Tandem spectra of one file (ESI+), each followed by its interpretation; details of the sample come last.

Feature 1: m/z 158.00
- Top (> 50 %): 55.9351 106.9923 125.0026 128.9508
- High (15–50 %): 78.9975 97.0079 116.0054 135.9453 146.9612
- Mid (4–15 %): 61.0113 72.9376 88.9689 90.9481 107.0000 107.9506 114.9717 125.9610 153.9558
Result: Reads as inorganic or metal-containing ion. Confidence 0.80. Retention 1.1 min.

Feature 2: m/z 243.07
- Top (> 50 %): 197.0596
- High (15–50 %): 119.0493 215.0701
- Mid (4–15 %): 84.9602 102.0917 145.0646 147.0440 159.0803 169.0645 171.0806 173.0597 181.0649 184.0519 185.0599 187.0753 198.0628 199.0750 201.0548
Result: Not annotated. Retention 1.1 min.

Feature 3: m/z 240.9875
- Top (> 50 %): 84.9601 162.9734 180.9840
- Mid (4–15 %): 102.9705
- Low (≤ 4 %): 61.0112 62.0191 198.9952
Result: Reads as inorganic or metal-containing ion. Confidence 0.80. Retention 1.1 min.

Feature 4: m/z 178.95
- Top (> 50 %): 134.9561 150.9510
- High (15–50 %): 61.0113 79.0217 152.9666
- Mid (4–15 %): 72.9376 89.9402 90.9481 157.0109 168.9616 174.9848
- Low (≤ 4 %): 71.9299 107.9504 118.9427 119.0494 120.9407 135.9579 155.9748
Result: Reads as inorganic or metal-containing ion. Confidence 0.80. Retention 1.1 min.

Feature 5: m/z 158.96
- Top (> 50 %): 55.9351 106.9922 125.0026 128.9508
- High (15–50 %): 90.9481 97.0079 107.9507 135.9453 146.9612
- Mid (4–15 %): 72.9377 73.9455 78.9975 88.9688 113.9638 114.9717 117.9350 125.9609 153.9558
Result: Reads as inorganic or metal-containing ion. Confidence 0.80. Retention 1.1 min.

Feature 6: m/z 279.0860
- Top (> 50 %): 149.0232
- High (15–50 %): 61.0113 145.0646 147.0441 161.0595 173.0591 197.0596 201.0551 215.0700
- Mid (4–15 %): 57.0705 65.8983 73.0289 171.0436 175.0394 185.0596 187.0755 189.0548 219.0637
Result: By mass alone: 149.0232 C8H5O3+, 145.0646 C10H9O+, 73.0289 C3H5O2+. Retention 1.1 min.

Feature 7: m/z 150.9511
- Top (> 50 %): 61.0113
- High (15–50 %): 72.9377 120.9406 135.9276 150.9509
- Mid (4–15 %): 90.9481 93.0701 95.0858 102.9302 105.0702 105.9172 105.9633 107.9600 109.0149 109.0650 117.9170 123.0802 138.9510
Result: Reads as inorganic or metal-containing ion. This scan alone may not settle the call. Confidence 0.78. Retention 1.1 min.

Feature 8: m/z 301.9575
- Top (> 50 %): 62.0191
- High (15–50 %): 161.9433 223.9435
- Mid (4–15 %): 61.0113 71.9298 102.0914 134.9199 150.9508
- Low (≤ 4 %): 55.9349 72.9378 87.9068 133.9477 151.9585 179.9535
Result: Reads as inorganic or metal-containing ion. Confidence 0.80. Retention 1.1 min.

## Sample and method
Sample origin: Euphorbiaceae
MS platform: Q-Exactive Plus
Preparation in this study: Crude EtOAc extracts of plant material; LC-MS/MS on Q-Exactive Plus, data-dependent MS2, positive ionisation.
Extract: ethyl acetate
Method: Q-Exactive Plus, ddMS2, positive mode
Material: plant crude extract
Setting: New Caledonia
Study: New Caledonian Euphorbiaceae part2
